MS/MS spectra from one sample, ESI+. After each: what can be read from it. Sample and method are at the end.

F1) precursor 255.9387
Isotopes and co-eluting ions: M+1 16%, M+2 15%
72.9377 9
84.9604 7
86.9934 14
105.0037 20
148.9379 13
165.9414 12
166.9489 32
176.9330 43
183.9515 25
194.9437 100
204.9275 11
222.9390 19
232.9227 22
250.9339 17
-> Reads as inorganic or metal-containing ion. Observed at 1.1 min. CE 60.

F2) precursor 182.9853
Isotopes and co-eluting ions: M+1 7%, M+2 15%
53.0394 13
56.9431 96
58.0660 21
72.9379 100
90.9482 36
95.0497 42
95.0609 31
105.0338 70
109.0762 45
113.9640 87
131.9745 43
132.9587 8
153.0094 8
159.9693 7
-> Reads as inorganic or metal-containing ion. Observed at 1.3 min. CE 60.

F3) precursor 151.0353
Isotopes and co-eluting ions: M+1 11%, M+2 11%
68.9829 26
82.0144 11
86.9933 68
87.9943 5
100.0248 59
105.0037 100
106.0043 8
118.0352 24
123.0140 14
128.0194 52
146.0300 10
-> Likely magnesium adduct ion: MgC5H7N2O2+. Observed at 1.3 min. CE 60.

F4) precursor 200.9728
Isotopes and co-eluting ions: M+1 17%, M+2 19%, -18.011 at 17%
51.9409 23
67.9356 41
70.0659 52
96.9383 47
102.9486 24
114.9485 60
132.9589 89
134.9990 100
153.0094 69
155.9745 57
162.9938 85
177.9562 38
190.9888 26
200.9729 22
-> Reads as inorganic or metal-containing ion. This scan alone may not settle the call. Observed at 1.3 min. CE 60.

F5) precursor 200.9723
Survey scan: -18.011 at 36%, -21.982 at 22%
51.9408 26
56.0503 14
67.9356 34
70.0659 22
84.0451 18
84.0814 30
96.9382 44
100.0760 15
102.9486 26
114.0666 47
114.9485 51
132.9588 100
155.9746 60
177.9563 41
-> Reads as inorganic or metal-containing ion. Observed at 1.8 min. CE 60.

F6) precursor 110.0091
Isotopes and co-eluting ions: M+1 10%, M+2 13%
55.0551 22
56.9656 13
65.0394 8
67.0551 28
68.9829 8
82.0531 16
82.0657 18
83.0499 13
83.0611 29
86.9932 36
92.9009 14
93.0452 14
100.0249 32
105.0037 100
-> Likely magnesium adduct ion: MgC3H4NO2+. Observed at 1.5 min. CE 60.

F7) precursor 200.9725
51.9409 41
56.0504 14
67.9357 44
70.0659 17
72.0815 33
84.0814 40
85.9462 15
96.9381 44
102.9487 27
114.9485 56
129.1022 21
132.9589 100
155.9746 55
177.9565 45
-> Reads as inorganic or metal-containing ion. The spectrum may be mixed. Observed at 1.6 min. CE 60.

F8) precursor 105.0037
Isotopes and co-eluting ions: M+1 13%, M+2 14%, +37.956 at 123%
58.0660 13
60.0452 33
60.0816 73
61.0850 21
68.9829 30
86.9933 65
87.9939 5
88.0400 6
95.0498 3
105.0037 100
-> Neutral losses: H2O to 86.9933, 2 H2O to 68.9829. Observed at 1.4 min. CE 60.

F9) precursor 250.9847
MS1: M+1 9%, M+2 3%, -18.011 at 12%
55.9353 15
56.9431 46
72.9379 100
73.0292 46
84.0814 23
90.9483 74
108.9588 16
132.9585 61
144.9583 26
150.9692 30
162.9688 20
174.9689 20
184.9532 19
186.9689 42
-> Reads as inorganic or metal-containing ion. Observed at 1.8 min. CE 60.

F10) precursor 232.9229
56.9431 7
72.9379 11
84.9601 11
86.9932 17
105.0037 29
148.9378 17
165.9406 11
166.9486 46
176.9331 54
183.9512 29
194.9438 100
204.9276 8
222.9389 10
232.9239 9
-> Reads as inorganic or metal-containing ion. Observed at 1.1 min. CE 60.

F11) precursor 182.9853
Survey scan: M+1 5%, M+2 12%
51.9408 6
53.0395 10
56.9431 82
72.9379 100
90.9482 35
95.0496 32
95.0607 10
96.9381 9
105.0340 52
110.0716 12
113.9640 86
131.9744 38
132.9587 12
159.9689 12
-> Reads as inorganic or metal-containing ion. Observed at 1.6 min. CE 60.

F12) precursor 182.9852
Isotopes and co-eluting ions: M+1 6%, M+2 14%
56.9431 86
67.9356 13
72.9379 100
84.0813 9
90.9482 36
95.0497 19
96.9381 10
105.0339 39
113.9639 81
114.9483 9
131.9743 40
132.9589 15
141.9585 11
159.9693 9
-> Reads as inorganic or metal-containing ion. Observed at 1.8 min. CE 60.

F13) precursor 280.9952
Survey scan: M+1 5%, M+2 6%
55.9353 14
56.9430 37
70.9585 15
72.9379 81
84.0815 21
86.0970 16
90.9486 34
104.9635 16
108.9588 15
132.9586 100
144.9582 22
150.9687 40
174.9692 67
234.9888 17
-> Reads as inorganic or metal-containing ion. Observed at 1.7 min. CE 60.

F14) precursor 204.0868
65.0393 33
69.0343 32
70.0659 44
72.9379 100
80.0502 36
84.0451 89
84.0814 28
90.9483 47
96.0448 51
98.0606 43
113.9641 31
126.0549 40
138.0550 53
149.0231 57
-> The ion is C8H14NO5+. The spectrum may be mixed. Observed at 1.9 min. CE 60.
Chance of each structure: N-acetylglucosamine, CC(=O)NC1C(O)OC(CO)C(O)C1O as [M+H-H2O]+ (0.30); CC(=O)NC1C2OCC(O2)C(O)C1O as [M+H]+ (0.11); CC1=NC2C(O1)OC(CO)C(O)C2O as [M+H]+ (0.04); none of these (0.55)
Fragment ions: 65.0393 C5H5+; 69.0343 C4H5O+; 70.0659 C4H8N+; 80.0502 C5H6N+; 84.0451 C4H6NO+; 84.0814 C5H10N+; 96.0448 C5H6NO+; 98.0606 C5H8NO+; 126.0549 C6H8NO2+ loss of C2H6O3; 138.0550 C7H8NO2+ loss of CH6O3

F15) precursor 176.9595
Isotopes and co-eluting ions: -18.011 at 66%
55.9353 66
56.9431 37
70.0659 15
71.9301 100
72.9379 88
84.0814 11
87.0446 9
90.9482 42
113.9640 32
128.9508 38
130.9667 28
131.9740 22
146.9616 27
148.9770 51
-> Reads as inorganic or metal-containing ion. Observed at 1.9 min. CE 60.

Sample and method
Source: Rattus norvegicus
Mass spectrometer: Thermo Q Exactive Orbitrap
Run details: material: feces; health: CCl4-induced liver fibrosis; time: 2 weeks; dose: 0.315 g/kg body weight; treatment: Rhododendron molle extract
Title: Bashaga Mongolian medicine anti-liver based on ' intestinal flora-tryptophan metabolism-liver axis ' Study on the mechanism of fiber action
